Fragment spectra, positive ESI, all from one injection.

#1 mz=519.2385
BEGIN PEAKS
325.1432 (int. 15) (C20H21O4+)
313.1445 (int. 75)
299.1284 (int. 30) (C18H19O4+)
281.1193 (int. 18)
241.1221 (int. 13) (C16H17O2+)
233.1179 (int. 50) (C14H17O3+)
218.0945 (int. 27) (C13H14O3+•)
202.0989 (int. 38) (C13H14O2+•)
201.0912 (int. 69) (C13H13O2+)
189.0913 (int. 44) (C12H13O2+)
181.0858 (int. 18) (C10H13O3+)
175.0759 (int. 24) (C11H11O2+)
173.0968 (int. 15) (C12H13O+)
167.0706 (int. 100) (C9H11O3+)
166.0624 (int. 16) (C9H10O3+•)
163.0751 (int. 19) (C10H11O2+)
151.0759 (int. 16) (C9H11O2+)
137.0598 (int. 34) (C8H9O2+)
END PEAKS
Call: Best ion formula, uncertain: C31H35O7+. Eluted at 733 s.

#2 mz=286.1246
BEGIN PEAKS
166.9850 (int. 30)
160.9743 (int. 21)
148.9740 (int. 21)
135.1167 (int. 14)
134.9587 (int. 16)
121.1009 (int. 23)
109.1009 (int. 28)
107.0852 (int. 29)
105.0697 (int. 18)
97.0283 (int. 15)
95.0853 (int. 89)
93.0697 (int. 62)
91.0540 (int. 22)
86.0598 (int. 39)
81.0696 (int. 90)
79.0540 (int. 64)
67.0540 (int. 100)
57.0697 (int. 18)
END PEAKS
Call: Small ions: 135.1167 C10H15+, 121.1009 C9H13+, 109.1009 C8H13+, 107.0852 C8H11+, 105.0697 C8H9+, 95.0853 C7H11+, 93.0697 C7H9+, 91.0540 C7H7+, 86.0598 C4H8NO+, 81.0696 C6H9+, 79.0540 C6H7+, 67.0540 C5H7+, 57.0697 C4H9+. Possible markers: 91.0540 (benzyl or tropylium). No formula scored well. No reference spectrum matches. Eluted at 694 s.

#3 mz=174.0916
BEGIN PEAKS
174.0928 (int. 7) (C11H12NO+ (precursor))
159.1054 (int. 7)
146.0611 (int. 63)
145.0899 (int. 7)
144.0816 (int. 8) (C10H10N+ loss of CH2O)
133.0656 (int. 16) (C9H9O+ loss of C2H3N)
132.0816 (int. 25) (C9H10N+ loss of C2H2O)
118.0658 (int. 32) (C8H8N+ loss of C3H4O)
106.0657 (int. 7) (C7H8N+ loss of C4H4O)
105.0705 (int. 100) (C8H9+ loss of C3H3NO)
103.0548 (int. 19) (C8H7+ loss of C3H5NO)
95.0497 (int. 11) (C6H7O+ loss of C5H5N)
91.0547 (int. 10) (C7H7+ loss of C4H5NO)
79.0546 (int. 36) (C6H7+ loss of C5H5NO)
77.0389 (int. 6) (C6H5+ loss of C5H7NO)
56.9352 (int. 9)
55.9347 (int. 16)
55.0181 (int. 7) (C3H3O+)
END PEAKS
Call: Ion C11H12NO+, likely [M+H]+ of C11H11NO; structure open. Eluted at 684 s.

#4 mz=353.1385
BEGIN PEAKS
307.0981 (int. 39)
297.0767 (int. 44)
284.1052 (int. 58)
269.0815 (int. 78) (C16H13O4+ loss of C5H8O)
265.0865 (int. 38) (C17H13O3+ loss of C4H8O2)
263.1072 (int. 58) (C18H15O2+ loss of C3H6O3)
254.0945 (int. 93) (C16H14O3+•)
253.0864 (int. 91) (C16H13O3+)
248.0840 (int. 52) (C17H12O2+•)
226.0994 (int. 43) (C15H14O2+•)
186.0679 (int. 33) (C12H10O2+•)
176.0471 (int. 100) (C10H8O3+•)
165.0550 (int. 52) (C9H9O3+)
161.0600 (int. 56) (C10H9O2+)
145.0650 (int. 33) (C10H9O+)
135.0441 (int. 42) (C8H7O2+)
133.0647 (int. 56) (C9H9O+)
105.0699 (int. 41) (C8H9+)
END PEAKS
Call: Ion C21H21O5+, likely [M+H]+ of C21H20O5; structure open. Eluted at 684 s.

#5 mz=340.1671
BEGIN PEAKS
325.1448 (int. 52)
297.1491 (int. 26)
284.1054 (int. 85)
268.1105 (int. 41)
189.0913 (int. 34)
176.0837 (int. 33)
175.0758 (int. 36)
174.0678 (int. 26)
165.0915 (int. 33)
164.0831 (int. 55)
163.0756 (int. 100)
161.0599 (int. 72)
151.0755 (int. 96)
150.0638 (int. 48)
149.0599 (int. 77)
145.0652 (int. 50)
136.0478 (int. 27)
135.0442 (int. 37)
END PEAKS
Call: Small ions: 151.0755 C9H11O2+. No formula scored well. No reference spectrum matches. Eluted at 731 s.

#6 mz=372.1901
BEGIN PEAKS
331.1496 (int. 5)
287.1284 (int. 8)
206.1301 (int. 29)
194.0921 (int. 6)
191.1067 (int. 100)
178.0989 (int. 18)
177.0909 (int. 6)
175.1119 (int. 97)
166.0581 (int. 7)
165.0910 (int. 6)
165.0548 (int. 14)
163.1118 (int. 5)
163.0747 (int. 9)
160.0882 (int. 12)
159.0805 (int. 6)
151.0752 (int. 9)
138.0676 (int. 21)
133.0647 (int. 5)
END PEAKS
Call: Small ions: 165.0910 C10H13O2+, 163.1118 C11H15O+, 151.0752 C9H11O2+. No formula scored well. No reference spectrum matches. Eluted at 665 s.

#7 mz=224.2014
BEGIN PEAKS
159.9460 (int. 15)
155.9748 (int. 34)
137.9643 (int. 80)
132.9589 (int. 22)
114.9482 (int. 100)
113.9636 (int. 53)
109.1011 (int. 17) (C8H13+)
98.0599 (int. 23) (C5H8NO+)
96.9376 (int. 30)
95.0489 (int. 20) (C6H7O+)
84.0442 (int. 15) (C4H6NO+)
81.0697 (int. 55) (C6H9+)
81.0333 (int. 25) (C5H5O+)
69.0697 (int. 40) (C5H9+)
67.0541 (int. 34) (C5H7+)
57.0698 (int. 100) (C4H9+)
55.0542 (int. 32) (C4H7+)
53.0385 (int. 19) (C4H5+)
END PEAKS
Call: Tentatively the lipid FA 10:2 amide of isobutylamine (C14H25NO, [M+H]+). Eluted at 701 s.

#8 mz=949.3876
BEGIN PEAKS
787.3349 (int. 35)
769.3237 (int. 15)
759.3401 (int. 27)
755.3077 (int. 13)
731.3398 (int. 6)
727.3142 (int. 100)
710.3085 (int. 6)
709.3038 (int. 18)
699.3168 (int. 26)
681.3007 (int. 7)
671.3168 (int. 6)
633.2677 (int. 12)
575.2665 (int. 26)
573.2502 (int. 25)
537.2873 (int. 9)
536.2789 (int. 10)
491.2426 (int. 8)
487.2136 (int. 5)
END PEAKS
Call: Losses from the precursor: C6H10O5 to 787.3349, C6H12O6 to 769.3237. No formula scored well. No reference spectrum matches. Eluted at 734 s.

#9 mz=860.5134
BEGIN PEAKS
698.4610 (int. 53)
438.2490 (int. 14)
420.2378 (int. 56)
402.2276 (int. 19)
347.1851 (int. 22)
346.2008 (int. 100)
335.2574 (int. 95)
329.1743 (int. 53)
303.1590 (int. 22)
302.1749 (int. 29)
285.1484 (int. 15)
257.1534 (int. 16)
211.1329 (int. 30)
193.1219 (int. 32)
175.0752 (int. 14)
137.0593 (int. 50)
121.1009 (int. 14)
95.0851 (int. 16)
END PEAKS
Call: Losses from the precursor: C6H10O5 to 698.4610. Small ions: 121.1009 C9H13+, 95.0851 C7H11+. No formula scored well. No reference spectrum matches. Eluted at 670 s.

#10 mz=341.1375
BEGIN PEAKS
308.1042 (int. 11) (C19H16O4+•)
300.0993 (int. 14) (C17H16O5+•)
283.0969 (int. 8) (C17H15O4+ loss of C3H6O)
282.0889 (int. 32) (C17H14O4+•)
191.1067 (int. 21) (C12H15O2+)
191.0703 (int. 23) (C11H11O3+)
178.0625 (int. 22) (C10H10O3+•)
177.0548 (int. 33) (C10H9O3+)
165.0547 (int. 34) (C9H9O3+)
163.0754 (int. 86) (C10H11O2+)
149.0598 (int. 50) (C9H9O2+)
147.0441 (int. 100) (C9H7O2+)
137.0597 (int. 24) (C8H9O2+)
135.0441 (int. 36) (C8H7O2+)
133.0648 (int. 17) (C9H9O+)
133.0284 (int. 28) (C8H5O2+)
119.0491 (int. 13) (C8H7O+)
105.0698 (int. 11) (C8H9+)
END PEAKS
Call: Ion C20H21O5+, likely [M+H]+ of C20H20O5; structure open. Eluted at 674 s.

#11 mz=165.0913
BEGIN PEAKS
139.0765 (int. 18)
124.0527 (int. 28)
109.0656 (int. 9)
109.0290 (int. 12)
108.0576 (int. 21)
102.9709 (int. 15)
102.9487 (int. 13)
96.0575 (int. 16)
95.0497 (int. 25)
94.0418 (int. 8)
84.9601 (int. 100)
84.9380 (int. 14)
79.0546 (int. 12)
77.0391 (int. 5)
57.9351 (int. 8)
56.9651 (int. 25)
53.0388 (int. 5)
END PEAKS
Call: Composition C10H13O2+; not identified further. Some main peaks are unassigned, so the spectrum may be mixed. Eluted at 703 s.

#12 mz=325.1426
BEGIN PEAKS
284.1046 (int. 22) (C17H16O4+•)
253.0833 (int. 15)
203.1069 (int. 14) (C13H15O2+)
188.0833 (int. 60) (C12H12O2+•)
177.0913 (int. 12) (C11H13O2+)
175.0755 (int. 18) (C11H11O2+)
162.0675 (int. 100) (C10H10O2+•)
161.0595 (int. 25) (C10H9O2+)
149.0591 (int. 32) (C9H9O2+)
148.0517 (int. 14) (C9H8O2+•)
147.0805 (int. 18) (C10H11O+)
147.0441 (int. 20) (C9H7O2+)
145.0649 (int. 24) (C10H9O+)
135.0441 (int. 54) (C8H7O2+)
133.0648 (int. 13) (C9H9O+)
131.0492 (int. 31) (C9H7O+)
117.0699 (int. 9) (C9H9+)
103.0542 (int. 22) (C8H7+)
END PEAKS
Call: Ion C20H21O4+, likely [M+H]+ of C20H20O4; structure open. Eluted at 700 s.
Possible structures for C20H20O4 [M+H]+ (probability): 0.32 Licarin, CC=Cc1cc(OC)c2c(c1)C(C)C(c1ccc3c(c1)OCO3)O2; 0.03 CC=Cc1cc(OC)c2c(c1)C(C)C(c1ccc3cc1OCO3)O2; 0.65 something else

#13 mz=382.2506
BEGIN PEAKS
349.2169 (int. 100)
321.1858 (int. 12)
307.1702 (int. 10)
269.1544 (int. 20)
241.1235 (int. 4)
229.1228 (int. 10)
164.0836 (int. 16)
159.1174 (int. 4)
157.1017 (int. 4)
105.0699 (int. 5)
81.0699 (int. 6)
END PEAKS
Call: Small ions: 81.0699 C6H9+. Tentative formulas, best first: C21H37NO3P+ (score 0.08, explains 83%). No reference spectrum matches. Eluted at 713 s.

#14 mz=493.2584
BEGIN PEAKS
339.1237 (int. 32)
297.1871 (int. 11)
179.0707 (int. 13) (C10H11O3+)
177.0913 (int. 82) (C11H13O2+)
177.0550 (int. 30) (C10H9O3+)
175.0756 (int. 42) (C11H11O2+)
165.1276 (int. 10) (C11H17O+)
165.0547 (int. 75) (C9H9O3+)
163.0755 (int. 100) (C10H11O2+)
151.0755 (int. 77) (C9H11O2+)
147.1170 (int. 27) (C11H15+)
137.0598 (int. 22) (C8H9O2+)
133.0650 (int. 19) (C9H9O+)
133.0285 (int. 21) (C8H5O2+)
123.0439 (int. 21) (C7H7O2+)
107.0852 (int. 8) (C8H11+)
105.0697 (int. 30) (C8H9+)
91.0540 (int. 14) (C7H7+)
END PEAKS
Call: Best ion formula, uncertain: C30H37O6+. Eluted at 712 s.

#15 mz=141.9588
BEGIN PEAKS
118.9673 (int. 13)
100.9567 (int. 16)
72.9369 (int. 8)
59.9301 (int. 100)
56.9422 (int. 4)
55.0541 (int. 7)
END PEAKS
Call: Likely inorganic or metal-containing ion. Eluted at 702 s.

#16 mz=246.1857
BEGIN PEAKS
145.1013 (int. 25) (C11H13+)
133.1010 (int. 27) (C10H13+)
121.1012 (int. 56) (C9H13+)
119.0856 (int. 43) (C9H11+)
109.1012 (int. 31) (C8H13+)
109.0647 (int. 27) (C7H9O+)
108.0807 (int. 29) (C7H10N+)
107.0855 (int. 56) (C8H11+)
105.0698 (int. 64) (C8H9+)
97.0647 (int. 62) (C6H9O+)
95.0854 (int. 56) (C7H11+)
93.0698 (int. 79) (C7H9+)
91.0541 (int. 42) (C7H7+)
81.0697 (int. 100) (C6H9+)
79.0541 (int. 48) (C6H7+)
69.0334 (int. 65) (C4H5O+)
67.0541 (int. 51) (C5H7+)
55.0542 (int. 29) (C4H7+)
END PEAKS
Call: Best ion formula, uncertain: C16H24NO+. Eluted at 682 s.

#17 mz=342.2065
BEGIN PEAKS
177.0550 (int. 6) (C10H9O3+)
166.0581 (int. 10)
165.0550 (int. 12) (C9H9O3+)
164.0789 (int. 33)
163.0755 (int. 36) (C10H11O2+)
161.0598 (int. 29) (C10H9O2+)
155.0340 (int. 6)
137.0597 (int. 15) (C8H9O2+)
137.0232 (int. 8) (C7H5O3+)
136.0475 (int. 7)
135.0441 (int. 20) (C8H7O2+)
134.0685 (int. 7)
134.0318 (int. 11)
133.0650 (int. 9) (C9H9O+)
133.0284 (int. 11) (C8H5O2+)
131.0492 (int. 100) (C9H7O+)
103.0541 (int. 26) (C8H7+)
71.0855 (int. 6) (C5H11+)
END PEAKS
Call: Best ion formula, uncertain: C21H28NO3+. Eluted at 694 s.

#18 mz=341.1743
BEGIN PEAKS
203.1068 (int. 18) (C13H15O2+)
188.0833 (int. 62) (C12H12O2+•)
178.0990 (int. 20) (C11H14O2+•)
177.0912 (int. 33) (C11H13O2+)
177.0548 (int. 17) (C10H9O3+)
165.0548 (int. 38) (C9H9O3+)
163.0754 (int. 100) (C10H11O2+)
162.0675 (int. 67) (C10H10O2+•)
161.0597 (int. 17) (C10H9O2+)
151.0754 (int. 46) (C9H11O2+)
147.0804 (int. 18) (C10H11O+)
147.0441 (int. 18) (C9H7O2+)
146.0726 (int. 17) (C10H10O+•)
137.0598 (int. 33) (C8H9O2+)
135.0441 (int. 25) (C8H7O2+)
133.0648 (int. 27) (C9H9O+)
133.0285 (int. 29) (C8H5O2+)
121.0647 (int. 23) (C8H9O+)
END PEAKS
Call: Composition C21H25O4+; not identified further. Eluted at 668 s.
Possible structures (probability): 0.30 Virolin, CC=Cc1ccc(OC(C)C(O)c2ccc(OC)c(OC)c2)c(OC)c1 as [M+H-H2O]+; 0.05 C=CCc1cc(OC)c2c(c1)C(C)C(c1ccc(OC)c(OC)c1)O2 as [M+H]+; 0.04 C=CCc1cc(OC)cc2c1OC(c1ccc(OC)c(OC)c1)C2C as [M+H]+; 0.61 something else

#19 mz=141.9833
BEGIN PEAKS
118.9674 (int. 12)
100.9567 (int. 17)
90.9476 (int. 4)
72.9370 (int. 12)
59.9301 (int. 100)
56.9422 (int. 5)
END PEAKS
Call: Likely inorganic or metal-containing ion. Eluted at 674 s.

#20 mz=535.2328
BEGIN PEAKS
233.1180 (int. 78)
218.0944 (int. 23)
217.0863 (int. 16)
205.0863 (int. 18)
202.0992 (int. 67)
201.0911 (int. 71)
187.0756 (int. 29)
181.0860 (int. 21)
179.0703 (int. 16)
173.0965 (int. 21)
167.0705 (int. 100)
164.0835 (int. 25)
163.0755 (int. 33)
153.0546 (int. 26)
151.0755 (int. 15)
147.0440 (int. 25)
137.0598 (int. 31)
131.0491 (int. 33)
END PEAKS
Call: Small ions: 167.0705 C9H11O3+, 153.0546 C8H9O3+, 151.0755 C9H11O2+, 137.0598 C8H9O2+. No formula scored well. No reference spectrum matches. Eluted at 695 s.

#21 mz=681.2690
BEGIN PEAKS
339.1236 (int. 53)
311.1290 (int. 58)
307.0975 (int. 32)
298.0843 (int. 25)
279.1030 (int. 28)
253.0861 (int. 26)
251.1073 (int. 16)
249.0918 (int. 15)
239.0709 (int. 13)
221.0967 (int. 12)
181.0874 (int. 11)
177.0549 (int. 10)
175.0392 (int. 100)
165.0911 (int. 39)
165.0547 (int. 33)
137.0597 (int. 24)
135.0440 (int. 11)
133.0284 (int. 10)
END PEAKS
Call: Small ions: 165.0911 C10H13O2+, 137.0597 C8H9O2+. No formula scored well. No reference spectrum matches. Eluted at 713 s.

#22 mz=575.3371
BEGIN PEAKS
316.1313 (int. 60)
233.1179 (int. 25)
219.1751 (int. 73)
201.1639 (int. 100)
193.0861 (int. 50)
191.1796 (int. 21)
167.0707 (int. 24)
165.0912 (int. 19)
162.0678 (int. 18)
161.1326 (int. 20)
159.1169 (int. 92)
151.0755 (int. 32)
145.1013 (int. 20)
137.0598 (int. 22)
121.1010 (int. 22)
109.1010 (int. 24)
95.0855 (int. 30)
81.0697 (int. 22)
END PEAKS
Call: Small ions: 167.0707 C9H11O3+, 165.0912 C10H13O2+, 161.1326 C12H17+, 159.1169 C12H15+, 151.0755 C9H11O2+, 145.1013 C11H13+, 137.0598 C8H9O2+, 121.1010 C9H13+, 109.1010 C8H13+, 95.0855 C7H11+, 81.0697 C6H9+. No formula scored well. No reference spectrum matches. Eluted at 725 s.

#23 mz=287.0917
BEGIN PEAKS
287.0929 (int. 10) (C16H15O5+ (precursor))
257.0818 (int. 4)
229.0870 (int. 10)
201.0918 (int. 5) (C13H13O2+ loss of C3H2O3)
198.0681 (int. 6)
135.0443 (int. 100) (C8H7O2+)
END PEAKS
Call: Ion C16H15O5+, likely [M+H]+ of C16H14O5; structure open. Eluted at 675 s.

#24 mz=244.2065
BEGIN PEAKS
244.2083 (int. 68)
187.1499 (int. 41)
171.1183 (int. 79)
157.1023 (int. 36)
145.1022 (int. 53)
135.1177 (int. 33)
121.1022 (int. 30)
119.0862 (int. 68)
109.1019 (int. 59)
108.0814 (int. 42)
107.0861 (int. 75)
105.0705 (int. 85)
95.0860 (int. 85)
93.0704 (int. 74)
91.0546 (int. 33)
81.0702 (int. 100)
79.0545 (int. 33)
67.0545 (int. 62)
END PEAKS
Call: Small ions: 95.0860 C7H11+, 91.0546 C7H7+, 81.0702 C6H9+, 79.0545 C6H7+, 67.0545 C5H7+. Possible markers: 91.0546 (benzyl or tropylium). No formula scored well. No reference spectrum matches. Eluted at 690 s.

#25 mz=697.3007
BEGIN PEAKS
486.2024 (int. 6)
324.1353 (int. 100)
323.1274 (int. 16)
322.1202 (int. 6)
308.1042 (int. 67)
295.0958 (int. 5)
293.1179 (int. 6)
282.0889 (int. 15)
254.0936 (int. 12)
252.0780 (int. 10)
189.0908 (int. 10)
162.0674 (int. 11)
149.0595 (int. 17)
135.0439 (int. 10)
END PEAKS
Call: Tentative formulas, best first: C41H45O10+ (score 0.61, explains 100%). Top candidate: [M+H]+ of C41H44O10. If C41H45O10+: fragments: 323.1274 C20H19O4+, 295.0958 C18H15O4+, 293.1179 C19H17O3+, 189.0908 C12H13O2+, 149.0595 C9H9O2+, 135.0439 C8H7O2+. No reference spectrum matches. Eluted at 709 s.

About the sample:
Species: Piper
Instrument: Orbitrap ID-X
Preparation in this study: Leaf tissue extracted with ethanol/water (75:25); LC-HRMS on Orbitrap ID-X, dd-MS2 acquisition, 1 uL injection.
Study design: Twenty-seven Piper species were profiled by untargeted LC-HRMS to survey their chemistry, especially alkaloids. Leaf extracts were analysed in data-dependent acquisition mode. Each run is a different species.
Extract: ethanol/water 75:25
Method: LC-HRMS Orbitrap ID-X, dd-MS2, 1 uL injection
Material: leaf
Title: Piper Plants LC-HRMS Screening
Tags: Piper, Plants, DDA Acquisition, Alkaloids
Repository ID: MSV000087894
